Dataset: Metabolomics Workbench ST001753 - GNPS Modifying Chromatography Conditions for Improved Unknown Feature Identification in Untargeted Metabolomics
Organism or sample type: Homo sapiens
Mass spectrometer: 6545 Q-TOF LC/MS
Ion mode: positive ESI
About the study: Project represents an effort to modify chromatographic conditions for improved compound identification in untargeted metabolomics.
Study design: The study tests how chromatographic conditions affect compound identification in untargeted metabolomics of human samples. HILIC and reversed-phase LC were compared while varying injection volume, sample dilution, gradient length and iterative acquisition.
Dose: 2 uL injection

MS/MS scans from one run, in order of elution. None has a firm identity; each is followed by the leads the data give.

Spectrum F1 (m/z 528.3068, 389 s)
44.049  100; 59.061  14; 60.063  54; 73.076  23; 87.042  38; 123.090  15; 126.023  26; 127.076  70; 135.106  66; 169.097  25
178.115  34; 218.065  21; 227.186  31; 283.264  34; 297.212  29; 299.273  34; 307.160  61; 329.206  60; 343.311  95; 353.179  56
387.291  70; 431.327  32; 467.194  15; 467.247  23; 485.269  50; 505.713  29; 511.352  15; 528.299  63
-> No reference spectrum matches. No confident formula. Small ions: 73.076 C3H9N2+, 59.061 C2H7N2+, 44.049 C2H6N+.

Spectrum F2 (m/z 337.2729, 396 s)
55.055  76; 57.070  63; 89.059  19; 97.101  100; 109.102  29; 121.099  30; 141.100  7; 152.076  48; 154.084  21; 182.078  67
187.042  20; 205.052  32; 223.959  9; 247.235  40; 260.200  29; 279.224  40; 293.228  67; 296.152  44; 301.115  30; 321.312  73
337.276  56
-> The ion is C21H37O3+. This scan alone may not settle the call.

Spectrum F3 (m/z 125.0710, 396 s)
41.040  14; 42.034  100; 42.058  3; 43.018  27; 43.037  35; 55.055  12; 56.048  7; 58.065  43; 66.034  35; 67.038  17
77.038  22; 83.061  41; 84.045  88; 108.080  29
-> Best ion formula, uncertain: C6H9N2O+. This scan alone may not settle the call.
Peak formulas, by exact mass: 41.040 C3H5+ (loss of C3H4N2O); 42.034 C2H4N+ (loss of C4H5NO); 43.018 C2H3O+ (loss of C4H6N2); 55.055 C4H7+ (loss of C2H2N2O); 56.048 C3H6N+ (loss of C3H3NO); 58.065 C3H8N+ (loss of C3HNO); 66.034 C4H4N+ (loss of C2H5NO); 83.061 C4H7N2+ (loss of C2H2O); 84.045 C4H6NO+ (loss of C2H3N)

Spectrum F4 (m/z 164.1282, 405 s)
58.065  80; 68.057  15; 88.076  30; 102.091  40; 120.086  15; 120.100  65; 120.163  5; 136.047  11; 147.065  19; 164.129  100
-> Best ion formula, uncertain: C7H18NO3+. The call may need more than this one scan.
Peak formulas, by exact mass: 58.065 C3H8N+; 88.076 C4H10NO+ (loss of C3H8O2); 102.091 C5H12NO+ (loss of C2H6O2); 164.129 C7H18NO3+ (precursor)
Candidates for C7H18NO3 [M]+, with the chance of each: tris(2-hydroxyethyl)-methylazanium, C[N+](CCO)(CCO)CCO (0.53); something else (0.47)

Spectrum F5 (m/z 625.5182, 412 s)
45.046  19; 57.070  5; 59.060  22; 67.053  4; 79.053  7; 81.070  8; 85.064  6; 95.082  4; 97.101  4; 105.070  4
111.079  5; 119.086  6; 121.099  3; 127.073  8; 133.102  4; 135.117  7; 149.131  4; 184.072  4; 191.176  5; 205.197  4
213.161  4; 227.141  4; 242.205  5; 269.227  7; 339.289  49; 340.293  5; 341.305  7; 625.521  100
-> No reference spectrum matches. No confident formula. Small ions: 135.117 C10H15+, 133.102 C10H13+, 119.086 C9H11+, 105.070 C8H9+, 97.101 C7H13+, 81.070 C6H9+, 59.060 C2H7N2+, 57.070 C4H9+.

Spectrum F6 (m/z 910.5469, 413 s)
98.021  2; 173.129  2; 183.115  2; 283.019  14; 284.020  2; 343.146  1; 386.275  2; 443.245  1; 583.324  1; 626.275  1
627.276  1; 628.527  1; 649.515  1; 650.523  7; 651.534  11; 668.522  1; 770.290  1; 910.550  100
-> Best ion formula, uncertain: C47H83NaO13P+. The selected precursor is its M+1 isotope peak.

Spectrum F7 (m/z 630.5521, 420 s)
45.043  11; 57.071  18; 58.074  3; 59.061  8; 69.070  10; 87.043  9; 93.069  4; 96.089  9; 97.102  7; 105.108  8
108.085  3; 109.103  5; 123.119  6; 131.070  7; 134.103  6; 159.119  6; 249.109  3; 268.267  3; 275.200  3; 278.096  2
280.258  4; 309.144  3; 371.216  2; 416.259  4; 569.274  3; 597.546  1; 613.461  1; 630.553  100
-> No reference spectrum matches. No confident formula. Small ions: 87.043 C4H7O2+, 69.070 C5H9+, 59.061 C2H7N2+, 57.071 C4H9+.

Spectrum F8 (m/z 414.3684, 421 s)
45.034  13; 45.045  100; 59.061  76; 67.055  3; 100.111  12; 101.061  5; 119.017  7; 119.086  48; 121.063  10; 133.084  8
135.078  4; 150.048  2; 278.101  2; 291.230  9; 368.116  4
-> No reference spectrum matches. Ranked ion formulas (unconfirmed): C23H48N3O3+ 0.56. If right, neutral C23H47N3O3, [M+H]+. Assuming C23H48N3O3+: fragment formulas: 119.086 C9H11+, 101.061 C5H9O2+, 100.111 C6H14N+, 59.061 C2H7N2+, 45.034 C2H5O+.

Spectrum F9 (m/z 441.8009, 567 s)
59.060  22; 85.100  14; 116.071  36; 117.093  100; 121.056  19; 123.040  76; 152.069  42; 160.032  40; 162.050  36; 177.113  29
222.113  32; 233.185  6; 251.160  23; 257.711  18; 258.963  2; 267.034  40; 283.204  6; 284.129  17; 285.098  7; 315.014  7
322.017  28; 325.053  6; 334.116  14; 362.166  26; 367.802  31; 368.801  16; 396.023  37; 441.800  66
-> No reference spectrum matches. No confident formula. Small ions: 116.071 C5H10NO2+, 85.100 C6H13+, 59.060 C2H7N2+.

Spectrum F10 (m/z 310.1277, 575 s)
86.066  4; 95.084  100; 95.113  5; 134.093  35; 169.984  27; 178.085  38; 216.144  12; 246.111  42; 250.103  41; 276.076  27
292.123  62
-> Best ion formula, uncertain: C15H20NO6+. This ion alone may not settle the call.
Peak formulas, by exact mass: 95.084 C7H11+; 178.085 C10H12NO2+; 246.111 C14H16NO3+ (loss of CH2O2 + H2O)

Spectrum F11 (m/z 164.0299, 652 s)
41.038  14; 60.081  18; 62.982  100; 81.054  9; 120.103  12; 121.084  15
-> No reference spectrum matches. No confident formula. Small ions: 41.038 C3H5+.

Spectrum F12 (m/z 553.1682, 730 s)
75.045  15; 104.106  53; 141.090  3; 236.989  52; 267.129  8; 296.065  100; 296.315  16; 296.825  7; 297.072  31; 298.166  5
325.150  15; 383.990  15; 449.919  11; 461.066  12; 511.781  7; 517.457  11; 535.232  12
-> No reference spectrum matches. No confident formula. Small ions: 104.106 C5H14NO+, 75.045 C3H7O2+.

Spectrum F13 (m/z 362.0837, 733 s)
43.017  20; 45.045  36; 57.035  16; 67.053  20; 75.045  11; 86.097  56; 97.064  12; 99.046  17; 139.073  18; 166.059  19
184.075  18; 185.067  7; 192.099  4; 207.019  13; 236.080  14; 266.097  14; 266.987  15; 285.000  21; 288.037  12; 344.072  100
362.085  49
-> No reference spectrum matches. Ranked ion formulas (unconfirmed): C12H16N3O10+ 0.82. If right, neutral C12H15N3O10, [M+H]+. Assuming C12H16N3O10+: peaks explained: 344.072 C12H14N3O9+, 285.000 C9H5N2O9+, 97.064 C6H9O+, 86.097 C5H12N+, 75.045 C3H7O2+, 67.053 C5H7+, 43.017 C2H3O+. Mass differences fit H2O to 344.072.

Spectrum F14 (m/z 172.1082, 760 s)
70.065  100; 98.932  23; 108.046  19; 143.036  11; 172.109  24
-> Likely formula C7H13N3O2 ([M+H]+, ion C7H14N3O2+).
Peak formulas, by exact mass: 70.065 C4H8N+; 172.109 C7H14N3O2+ (precursor)
Candidates, with the chance of each: N-(2-amino-2-oxoethyl)pyrrolidine-2-carboxamide, NC(=O)CNC(=O)C1CCCN1 as [M+H]+ (0.12); Cyclo-prolylglycine, O=C1NCC(=O)N2CCCC12 as [M+NH4]+ (0.04); something else (0.84)

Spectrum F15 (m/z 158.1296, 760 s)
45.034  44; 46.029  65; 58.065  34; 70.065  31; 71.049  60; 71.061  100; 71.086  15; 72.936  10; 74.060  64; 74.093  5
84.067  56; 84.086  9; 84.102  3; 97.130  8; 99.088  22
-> Best ion formula, uncertain: C7H16N3O+. This scan alone may not settle the call.
Peak formulas, by exact mass: 45.034 C2H5O+; 46.029 CH4NO+; 58.065 C3H8N+; 70.065 C4H8N+ (loss of C3H8N2O); 71.049 C4H7O+ (loss of C3H9N3); 71.061 C3H7N2+ (loss of C4H9NO); 71.086 C5H11+ (loss of C2H5N3O); 74.060 C3H8NO+ (loss of C4H8N2)

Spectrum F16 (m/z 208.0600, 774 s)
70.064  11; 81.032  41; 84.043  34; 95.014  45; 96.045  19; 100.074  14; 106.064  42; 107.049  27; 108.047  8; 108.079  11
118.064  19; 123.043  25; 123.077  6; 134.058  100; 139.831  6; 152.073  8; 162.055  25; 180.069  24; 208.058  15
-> Best ion formula, uncertain: C10H10NO4+. This scan alone may not settle the call.

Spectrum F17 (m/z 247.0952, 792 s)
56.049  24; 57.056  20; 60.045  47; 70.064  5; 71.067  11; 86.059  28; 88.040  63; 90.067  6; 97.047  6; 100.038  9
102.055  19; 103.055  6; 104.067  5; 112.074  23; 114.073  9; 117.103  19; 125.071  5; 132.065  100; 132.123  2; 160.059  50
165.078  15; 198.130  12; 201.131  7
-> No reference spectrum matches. No confident formula. Small ions: 103.055 C8H7+, 102.055 C4H8NO2+, 88.040 C3H6NO2+, 86.059 C4H8NO+, 70.064 C4H8N+, 60.045 C2H6NO+, 56.049 C3H6N+.

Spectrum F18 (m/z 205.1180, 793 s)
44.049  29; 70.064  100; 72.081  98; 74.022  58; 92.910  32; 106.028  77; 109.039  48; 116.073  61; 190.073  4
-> Likely formula C8H16N2O4 ([M+H]+, ion C8H17N2O4+). Class: Carboxylic acids and derivatives.
Peak formulas, by exact mass: 44.049 C2H6N+; 70.064 C4H8N+; 72.081 C4H10N+; 106.028 C6H4NO+ (loss of C2H13NO3); 109.039 C5H5N2O+ (loss of C3H12O3)

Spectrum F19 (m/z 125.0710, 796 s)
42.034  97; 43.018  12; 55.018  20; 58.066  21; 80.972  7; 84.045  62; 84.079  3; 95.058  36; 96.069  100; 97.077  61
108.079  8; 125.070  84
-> Best ion formula, uncertain: C6H9N2O+. May be an in-source fragment.
Peak formulas, by exact mass: 42.034 C2H4N+ (loss of C4H5NO); 43.018 C2H3O+ (loss of C4H6N2); 55.018 C3H3O+ (loss of C3H6N2); 58.066 C3H8N+ (loss of C3HNO); 84.045 C4H6NO+ (loss of C2H3N); 97.077 C5H9N2+ (loss of CO); 125.070 C6H9N2O+ (precursor)
